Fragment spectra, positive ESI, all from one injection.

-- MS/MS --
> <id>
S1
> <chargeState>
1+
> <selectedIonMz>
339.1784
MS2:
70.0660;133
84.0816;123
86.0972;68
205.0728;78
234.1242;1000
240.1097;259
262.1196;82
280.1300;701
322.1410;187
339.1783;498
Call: Fragments with one fitting formula: 86.0972 C5H12N+, 84.0816 C5H10N+, 70.0660 C4H8N+. RT = 9.3 min

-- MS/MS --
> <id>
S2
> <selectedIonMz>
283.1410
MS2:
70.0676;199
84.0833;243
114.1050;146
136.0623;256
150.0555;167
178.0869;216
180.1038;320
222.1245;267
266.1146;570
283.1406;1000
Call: Ion formula probably C12H19N4O4+. Likely class: Carboxylic acids and derivatives. (p = 0.79). RT = 9.2 min.
Peaks:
  150.0555 = C8H8NO2+ (C4H11N3O2 lost)
  178.0869 = C10H12NO2+ (C2H7N3O2 lost)
  180.1038 = C10H14NO2+ (C2H5N3O2 lost)
  222.1245 = C11H16N3O2+ (CH3NO2 lost)
  266.1146 = C12H16N3O4+ (NH3 lost)
  283.1406 = C12H19N4O4+ (precursor)

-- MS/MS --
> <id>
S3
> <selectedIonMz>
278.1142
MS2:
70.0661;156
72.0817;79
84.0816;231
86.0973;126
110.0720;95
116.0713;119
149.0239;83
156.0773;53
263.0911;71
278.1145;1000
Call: Ion C13H16N3O4+, likely [M+H]+ of C13H15N3O4; structure open. (p = 0.87). RT = 9.2 min.
Peaks:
  70.0661 = C4H8N+
  72.0817 = C4H10N+
  84.0816 = C5H10N+ (C8H6N2O4 lost)
  86.0973 = C5H12N+ (C8H4N2O4 lost)
  110.0720 = C5H8N3+ (C8H8O4 lost)
  116.0713 = C5H10NO2+ (C8H6N2O2 lost)
  149.0239 = C8H5O3+ (C5H11N3O lost)
  156.0773 = C6H10N3O2+ (C7H6O2 lost)
  263.0911 = C12H13N3O4+•
  278.1145 = C13H16N3O4+ (precursor)

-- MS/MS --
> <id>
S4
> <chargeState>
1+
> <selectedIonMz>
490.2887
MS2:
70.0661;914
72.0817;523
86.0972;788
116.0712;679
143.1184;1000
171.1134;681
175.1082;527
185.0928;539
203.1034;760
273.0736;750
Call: Fragments with one fitting formula: 116.0712 C5H10NO2+, 86.0972 C5H12N+, 72.0817 C4H10N+, 70.0661 C4H8N+. Possible markers: 86.0972 (leucine or isoleucine immonium), 70.0661 (proline immonium). RT = 9.2 min

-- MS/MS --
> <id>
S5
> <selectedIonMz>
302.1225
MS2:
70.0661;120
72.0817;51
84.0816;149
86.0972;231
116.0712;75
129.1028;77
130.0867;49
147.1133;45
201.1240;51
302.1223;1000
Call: Ranked ion formulas (unconfirmed): C17H20NO2S+ 0.09. Fragments with one fitting formula: 147.1133 C6H15N2O2+, 129.1028 C6H13N2O+, 116.0712 C5H10NO2+, 86.0972 C5H12N+, 84.0816 C5H10N+, 72.0817 C4H10N+, 70.0661 C4H8N+. Possible markers: 86.0972 (leucine or isoleucine immonium), 84.0816 (lysine or pipecolate immonium), 70.0661 (proline immonium). RT = 9.2 min

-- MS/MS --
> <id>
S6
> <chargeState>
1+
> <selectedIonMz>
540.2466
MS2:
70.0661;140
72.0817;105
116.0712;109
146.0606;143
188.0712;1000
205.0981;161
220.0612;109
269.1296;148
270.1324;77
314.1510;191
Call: Ion formula probably C27H34N5O7+. (p = 0.56). RT = 9.4 min.
Peaks:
  70.0661 = C4H8N+
  72.0817 = C4H10N+
  116.0712 = C5H10NO2+
  146.0606 = C9H8NO+
  188.0712 = C11H10NO2+
  205.0981 = C11H13N2O2+
  220.0612 = C11H10NO4+
  269.1296 = C16H17N2O2+
  314.1510 = C17H20N3O3+

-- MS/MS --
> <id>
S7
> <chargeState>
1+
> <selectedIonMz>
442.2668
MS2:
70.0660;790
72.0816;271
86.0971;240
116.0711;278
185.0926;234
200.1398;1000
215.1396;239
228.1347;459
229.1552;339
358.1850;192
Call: Ion C20H36N5O6+, likely [M+H]+ of C20H35N5O6; structure open. (p = 0.87). RT = 9.4 min.
Possible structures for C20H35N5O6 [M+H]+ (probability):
  0.10 CCC(C)C(NC(=O)C(N)CC(N)=O)C(=O)NC(C(=O)N1CCCC1C(=O)O)C(C)C (in silico)
  0.03 CC(C)CC(NC(=O)C(N)CC(N)=O)C(=O)NC(C(=O)N1CCCC1C(=O)O)C(C)C (in silico)
  0.87 something else
Peaks:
  70.0660 = C4H8N+
  72.0816 = C4H10N+
  86.0971 = C5H12N+
  116.0711 = C5H10NO2+
  185.0926 = C8H13N2O3+
  200.1398 = C9H18N3O2+
  215.1396 = C10H19N2O3+
  228.1347 = C10H18N3O3+
  229.1552 = C11H21N2O3+
  358.1850 = C15H26N4O6+•

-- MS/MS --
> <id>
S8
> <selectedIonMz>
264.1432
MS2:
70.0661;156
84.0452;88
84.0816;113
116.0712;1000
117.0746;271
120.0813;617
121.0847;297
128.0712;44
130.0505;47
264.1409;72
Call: Fragments with one fitting formula: 120.0813 C8H10N+, 116.0712 C5H10NO2+, 84.0816 C5H10N+, 84.0452 C4H6NO+, 70.0661 C4H8N+. Possible markers: 120.0813 (phenylalanine immonium), 70.0661 (proline immonium). RT = 9.3 min

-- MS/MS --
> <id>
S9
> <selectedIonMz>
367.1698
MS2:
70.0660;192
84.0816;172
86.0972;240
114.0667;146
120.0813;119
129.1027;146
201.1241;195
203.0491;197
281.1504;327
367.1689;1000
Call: Ranked ion formulas (unconfirmed): C18H27N2O4S+ 0.48. Fragments with one fitting formula: 129.1027 C6H13N2O+, 120.0813 C8H10N+, 114.0667 C4H8N3O+, 86.0972 C5H12N+, 84.0816 C5H10N+, 70.0660 C4H8N+. Possible markers: 120.0813 (phenylalanine immonium), 86.0972 (leucine or isoleucine immonium), 84.0816 (lysine or pipecolate immonium). RT = 9.2 min

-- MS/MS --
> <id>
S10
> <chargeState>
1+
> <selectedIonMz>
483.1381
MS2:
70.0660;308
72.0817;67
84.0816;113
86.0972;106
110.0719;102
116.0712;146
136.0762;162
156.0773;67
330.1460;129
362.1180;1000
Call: Ion C20H27N4O6S2+, likely [M+H]+ of C20H26N4O6S2; structure open. (p = 0.81). RT = 9.3 min.
Peaks:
  70.0660 = C4H8N+
  72.0817 = C4H10N+
  84.0816 = C5H10N+
  86.0972 = C5H12N+
  110.0719 = C5H8N3+
  116.0712 = C5H10NO2+
  136.0762 = C8H10NO+
  156.0773 = C6H10N3O2+
  330.1460 = C17H20N3O4+ (C3H7NO2S2 lost)
  362.1180 = C17H20N3O4S+ (C3H7NO2S lost)

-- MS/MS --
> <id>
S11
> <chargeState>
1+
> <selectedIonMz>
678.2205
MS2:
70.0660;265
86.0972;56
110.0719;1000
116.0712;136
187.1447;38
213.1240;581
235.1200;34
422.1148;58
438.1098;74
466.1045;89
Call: Fragments with one fitting formula: 116.0712 C5H10NO2+, 110.0719 C5H8N3+, 86.0972 C5H12N+, 70.0660 C4H8N+. Possible markers: 110.0719 (histidine immonium), 70.0660 (proline immonium). RT = 9.5 min

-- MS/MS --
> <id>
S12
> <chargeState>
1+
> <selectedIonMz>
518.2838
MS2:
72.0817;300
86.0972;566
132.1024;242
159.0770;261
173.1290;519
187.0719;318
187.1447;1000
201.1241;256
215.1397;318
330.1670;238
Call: Ion C22H40N5O9+, likely [M+H]+ of C22H39N5O9; structure open. (p = 0.87). RT = 9.3 min.
Peaks:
  72.0817 = C4H10N+
  86.0972 = C5H12N+
  132.1024 = C6H14NO2+
  159.0770 = C6H11N2O3+
  173.1290 = C8H17N2O2+
  187.0719 = C7H11N2O4+
  187.1447 = C9H19N2O2+
  201.1241 = C9H17N2O3+
  215.1397 = C10H19N2O3+
  330.1670 = C14H24N3O6+ (C8H16N2O3 lost)

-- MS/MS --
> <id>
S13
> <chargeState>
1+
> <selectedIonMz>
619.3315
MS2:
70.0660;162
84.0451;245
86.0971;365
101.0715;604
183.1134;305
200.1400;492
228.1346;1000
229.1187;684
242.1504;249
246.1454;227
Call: Ion formula probably C26H47N6O11+. Another ion of the same compound would help confirm this. (p = 0.55). RT = 9.3 min.
Peaks:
  70.0660 = C4H8N+
  84.0451 = C4H6NO+
  86.0971 = C5H12N+
  101.0715 = C4H9N2O+
  183.1134 = C9H15N2O2+
  200.1400 = C9H18N3O2+
  228.1346 = C10H18N3O3+
  229.1187 = C10H17N2O4+
  242.1504 = C11H20N3O3+
  246.1454 = C10H20N3O4+

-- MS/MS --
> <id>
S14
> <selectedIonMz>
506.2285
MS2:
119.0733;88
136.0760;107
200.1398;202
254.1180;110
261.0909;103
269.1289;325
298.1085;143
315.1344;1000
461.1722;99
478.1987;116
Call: Precursor loses C2H4 to 478.1987. RT = 9.4 min

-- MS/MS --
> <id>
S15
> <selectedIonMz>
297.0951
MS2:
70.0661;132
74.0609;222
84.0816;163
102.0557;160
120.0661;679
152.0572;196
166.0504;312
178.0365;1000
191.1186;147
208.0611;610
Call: Fragments with one fitting formula: 120.0661 C4H10NO3+, 102.0557 C4H8NO2+, 84.0816 C5H10N+, 74.0609 C3H8NO+, 70.0661 C4H8N+. Possible markers: 84.0816 (lysine or pipecolate immonium). RT = 9.3 min

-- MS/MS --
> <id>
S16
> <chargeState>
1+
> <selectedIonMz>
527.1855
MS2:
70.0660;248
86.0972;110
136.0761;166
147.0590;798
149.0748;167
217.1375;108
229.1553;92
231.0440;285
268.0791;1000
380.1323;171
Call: Ion C19H35N4O9S2+, likely [M+H]+ of C19H34N4O9S2; structure open. (p = 0.78). RT = 9.3 min.
Possible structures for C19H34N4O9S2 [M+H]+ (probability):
  0.13 CC(C)(CO)C(O)C(=O)NCCC(=O)NCCSSCC(NC(=O)CCC(N)C(=O)O)C(=O)O (in silico)
  0.87 something else
Peaks:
  70.0660 = C4H8N+
  86.0972 = C5H12N+
  136.0761 = C8H10NO+
  147.0590 = C5H11N2OS+
  149.0748 = C5H13N2OS+
  217.1375 = C10H21N2OS+
  229.1553 = C11H21N2O3+
  380.1323 = C14H26N3O5S2+ (C5H9NO4 lost)

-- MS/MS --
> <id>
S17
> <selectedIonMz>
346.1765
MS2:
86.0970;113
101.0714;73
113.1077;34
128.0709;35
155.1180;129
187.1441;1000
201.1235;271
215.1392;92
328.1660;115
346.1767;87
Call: Ion C18H24N3O4+, likely [M+H]+ of C18H23N3O4; structure open. (p = 0.86). RT = 9.4 min.
Possible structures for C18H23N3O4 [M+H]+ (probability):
  0.13 CC(=O)NC(CCCCNCC(=O)c1c[nH]c2ccccc12)C(=O)O (in silico)
  0.87 something else
Peaks:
  86.0970 = C5H12N+
  101.0714 = C4H9N2O+
  155.1180 = C8H15N2O+ (C10H9NO3 lost)
  187.1441 = C9H19N2O2+ (C9H5NO2 lost)
  201.1235 = C9H17N2O3+ (C9H7NO lost)
  215.1392 = C10H19N2O3+ (C8H5NO lost)
  328.1660 = C18H22N3O3+ (H2O lost)
  346.1767 = C18H24N3O4+ (precursor)

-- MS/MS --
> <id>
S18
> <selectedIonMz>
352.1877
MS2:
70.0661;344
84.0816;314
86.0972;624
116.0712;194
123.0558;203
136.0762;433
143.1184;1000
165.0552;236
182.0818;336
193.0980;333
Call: Tentatively Gly-Ile-Tyr, CCC(C)C(NC(=O)CN)C(=O)NC(Cc1ccc(O)cc1)C(=O)O or a related isomer (C17H25N3O5, [M+H]+). (p = 0.51). RT = 9.2 min.
Possible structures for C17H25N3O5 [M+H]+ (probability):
  0.20 Gly-Leu-Tyr, CC(C)CC(NC(=O)CN)C(=O)NC(Cc1ccc(O)cc1)C(=O)O
  0.12 Gly-Ile-Tyr, CCC(C)C(NC(=O)CN)C(=O)NC(Cc1ccc(O)cc1)C(=O)O
  0.68 something else
Peaks:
  70.0661 = C4H8N+
  84.0816 = C5H10N+
  86.0972 = C5H12N+
  116.0712 = C5H10NO2+
  123.0558 = C6H7N2O+
  136.0762 = C8H10NO+
  143.1184 = C7H15N2O+
  165.0552 = C9H9O3+ (C8H17N3O2 lost)
  182.0818 = C9H12NO3+ (C8H14N2O2 lost)
  193.0980 = C10H13N2O2+ (C7H13NO3 lost)

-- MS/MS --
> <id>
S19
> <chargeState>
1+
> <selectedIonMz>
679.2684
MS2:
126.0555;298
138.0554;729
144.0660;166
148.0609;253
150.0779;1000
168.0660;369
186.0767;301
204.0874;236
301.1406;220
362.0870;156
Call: Tentatively (NAG)(anNAM)-Ae, CC(=O)NC1C(OC2C3COC(O3)C(NC(C)=O)C2OC(C)C(=O)NC(C)C(=O)NC(CCC(=O)O)C(=O)O)OC(CO)C(O)C1O or a related isomer (C27H42N4O16, [M+H]+). Likely class: Carboxylic acids and derivatives. (p = 0.52). RT = 9.3 min.
Peaks:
  126.0555 = C6H8NO2+
  138.0554 = C7H8NO2+
  144.0660 = C6H10NO3+
  148.0609 = C5H10NO4+
  150.0779 = C5H12NO4+
  168.0660 = C8H10NO3+
  186.0767 = C8H12NO4+
  204.0874 = C8H14NO5+
  301.1406 = C13H21N2O6+

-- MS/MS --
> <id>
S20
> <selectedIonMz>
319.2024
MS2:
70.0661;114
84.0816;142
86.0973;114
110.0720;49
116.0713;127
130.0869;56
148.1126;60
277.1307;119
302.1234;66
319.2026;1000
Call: Fragments with one fitting formula: 148.1126 C10H14N+, 130.0869 C6H12NO2+, 116.0713 C5H10NO2+, 110.0720 C5H8N3+, 86.0973 C5H12N+, 84.0816 C5H10N+, 70.0661 C4H8N+. Possible markers: 110.0720 (histidine immonium), 86.0973 (leucine or isoleucine immonium), 84.0816 (lysine or pipecolate immonium). RT = 9.3 min

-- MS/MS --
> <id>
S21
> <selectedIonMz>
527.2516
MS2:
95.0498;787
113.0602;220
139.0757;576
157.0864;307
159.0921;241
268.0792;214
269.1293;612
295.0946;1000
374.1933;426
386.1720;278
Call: Ion C27H35N4O7+, likely [M+H]+ of C27H34N4O7; structure open. This scan alone may not settle the call. (p = 0.71). RT = 9.4 min.
Peaks:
  95.0498 = C6H7O+
  113.0602 = C6H9O2+
  139.0757 = C8H11O2+
  157.0864 = C8H13O3+
  159.0921 = C10H11N2+
  269.1293 = C16H17N2O2+
  295.0946 = C13H15N2O6+
  374.1933 = C16H28N3O7+ (C11H7N lost)
  386.1720 = C20H24N3O5+ (C7H11NO2 lost)

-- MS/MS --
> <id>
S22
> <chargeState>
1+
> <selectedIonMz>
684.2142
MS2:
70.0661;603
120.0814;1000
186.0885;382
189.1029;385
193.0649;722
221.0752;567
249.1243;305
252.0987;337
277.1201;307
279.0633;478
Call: Ion C27H38N7O10S2+, likely [M+H]+ of C27H37N7O10S2; structure open. (p = 0.78). RT = 9.3 min.
Possible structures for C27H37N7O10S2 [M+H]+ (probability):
  0.13 CC1NC(=O)C(CC(N)=O)NC(=O)C(CCC(=O)O)NC(=O)C(Cc2ccccc2)NC(=O)C(N)CSSCC(C(=O)O)NC1=O (in silico)
  0.87 something else
Peaks:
  70.0661 = C4H8N+
  120.0814 = C8H10N+
  186.0885 = C7H12N3O3+
  189.1029 = C11H13N2O+
  221.0752 = C11H13N2OS+
  249.1243 = C13H17N2O3+
  252.0987 = C11H14N3O4+

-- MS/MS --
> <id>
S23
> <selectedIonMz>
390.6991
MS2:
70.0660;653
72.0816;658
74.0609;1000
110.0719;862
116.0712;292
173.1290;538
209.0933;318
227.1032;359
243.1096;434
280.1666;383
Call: Fragments with one fitting formula: 116.0712 C5H10NO2+, 110.0719 C5H8N3+, 74.0609 C3H8NO+, 72.0816 C4H10N+, 70.0660 C4H8N+. Possible markers: 110.0719 (histidine immonium), 70.0660 (proline immonium). RT = 9.4 min

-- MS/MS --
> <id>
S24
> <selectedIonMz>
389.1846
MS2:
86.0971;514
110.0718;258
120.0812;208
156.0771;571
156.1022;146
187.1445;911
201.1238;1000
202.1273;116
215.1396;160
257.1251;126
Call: Fragments with one fitting formula: 156.0771 C6H10N3O2+, 120.0812 C8H10N+, 110.0718 C5H8N3+, 86.0971 C5H12N+. Possible markers: 120.0812 (phenylalanine immonium), 110.0718 (histidine immonium), 86.0971 (leucine or isoleucine immonium). RT = 9.3 min

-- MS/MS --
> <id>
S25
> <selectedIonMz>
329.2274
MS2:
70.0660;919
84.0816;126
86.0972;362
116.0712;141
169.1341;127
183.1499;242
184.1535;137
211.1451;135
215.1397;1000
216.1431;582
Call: Fragments with one fitting formula: 116.0712 C5H10NO2+, 86.0972 C5H12N+, 84.0816 C5H10N+, 70.0660 C4H8N+. Possible markers: 86.0972 (leucine or isoleucine immonium), 70.0660 (proline immonium). RT = 9.3 min

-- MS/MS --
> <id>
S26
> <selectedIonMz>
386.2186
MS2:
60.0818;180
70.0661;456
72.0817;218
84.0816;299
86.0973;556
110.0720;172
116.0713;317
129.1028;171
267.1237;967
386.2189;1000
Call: Ion formula probably C19H32NO7+. (p = 0.57). RT = 9.2 min.
Peaks:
  60.0818 = C3H10N+
  70.0661 = C4H8N+
  72.0817 = C4H10N+
  84.0816 = C5H10N+
  86.0973 = C5H12N+
  116.0713 = C5H10NO2+
  267.1237 = C14H19O5+ (C5H13NO2 lost)
  386.2189 = C19H32NO7+ (precursor)

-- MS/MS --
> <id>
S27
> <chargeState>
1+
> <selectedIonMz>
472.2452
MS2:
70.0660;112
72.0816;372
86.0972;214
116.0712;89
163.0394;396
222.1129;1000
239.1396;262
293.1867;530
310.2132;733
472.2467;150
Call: [M+H]+ of C25H33N3O6; best candidate, uncertain: O=C(C=Cc1ccc(O)c(O)c1)NCCCCNCCCNC(=O)CCc1ccc(O)c(O)c1. Likely class: Phenols. (p = 0.59). RT = 9.3 min.
Possible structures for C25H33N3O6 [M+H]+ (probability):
  0.59 O=C(C=Cc1ccc(O)c(O)c1)NCCCCNCCCNC(=O)CCc1ccc(O)c(O)c1
  0.03 NCCCCN(CCCNC(=O)CCc1ccc(O)c(O)c1)C(=O)C=Cc1ccc(O)c(O)c1 (in silico)
  0.38 something else
Peaks:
  70.0660 = C4H8N+
  72.0816 = C4H10N+
  86.0972 = C5H12N+
  116.0712 = C5H10NO2+
  163.0394 = C9H7O3+
  222.1129 = C12H16NO3+
  239.1396 = C12H19N2O3+
  293.1867 = C16H25N2O3+ (C9H9NO3 lost)
  310.2132 = C16H28N3O3+ (C9H6O3 lost)
  472.2467 = C25H34N3O6+ (precursor)

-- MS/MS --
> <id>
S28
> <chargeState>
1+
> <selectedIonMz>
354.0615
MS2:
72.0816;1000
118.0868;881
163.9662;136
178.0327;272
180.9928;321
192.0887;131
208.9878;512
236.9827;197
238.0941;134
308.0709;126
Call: Ion formula probably C11H20N3O4S3+. (p = 0.54). RT = 9.5 min.
Possible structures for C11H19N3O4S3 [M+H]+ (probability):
  0.13 CC(C)C(NC(=O)C1CSSSCC(N)C(=O)N1)C(=O)O (in silico)
  0.87 something else
Peaks:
  72.0816 = C4H10N+
  118.0868 = C5H12NO2+
  178.0327 = C9H8NOS+ (C2H12N2O3S2 lost)
  192.0887 = C8H18NS2+ (C3H2N2O4S lost)
  208.9878 = C5H9N2OS3+ (C6H11NO3 lost)
  236.9827 = C6H9N2O2S3+ (C5H11NO2 lost)
  238.0941 = C9H20NO2S2+ (C2N2O2S lost)

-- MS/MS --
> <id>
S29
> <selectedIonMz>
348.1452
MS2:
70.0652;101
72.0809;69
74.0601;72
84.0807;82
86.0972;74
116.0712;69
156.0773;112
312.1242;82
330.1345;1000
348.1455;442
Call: Ion C18H22NO6+, likely [M+H]+ of C18H21NO6; structure open. (p = 0.75). RT = 9.3 min.
Peaks:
  70.0652 = C4H8N+
  72.0809 = C4H10N+
  74.0601 = C3H8NO+
  84.0807 = C5H10N+
  86.0972 = C5H12N+
  116.0712 = C5H10NO2+
  312.1242 = C18H18NO4+ (2 H2O lost)
  330.1345 = C18H20NO5+ (H2O lost)
  348.1455 = C18H22NO6+ (precursor)

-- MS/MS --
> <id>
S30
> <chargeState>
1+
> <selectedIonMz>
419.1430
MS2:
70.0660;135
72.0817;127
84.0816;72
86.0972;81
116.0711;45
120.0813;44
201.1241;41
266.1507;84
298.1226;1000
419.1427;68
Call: Ranked ion formulas (unconfirmed): C16H27N4O5S2+ 0.12. Fragments with one fitting formula: 86.0972 C5H12N+, 84.0816 C5H10N+, 72.0817 C4H10N+, 70.0660 C4H8N+. RT = 9.3 min

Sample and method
Source given for the study: C57BL/6
Instrument: Q-Exactive
Study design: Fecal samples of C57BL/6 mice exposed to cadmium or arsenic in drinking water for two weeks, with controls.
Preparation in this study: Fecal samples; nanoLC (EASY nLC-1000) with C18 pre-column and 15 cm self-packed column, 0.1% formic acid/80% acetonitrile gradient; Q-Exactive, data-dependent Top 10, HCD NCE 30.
This injection: method: nanoLC Q-Exactive positive DDA
Study: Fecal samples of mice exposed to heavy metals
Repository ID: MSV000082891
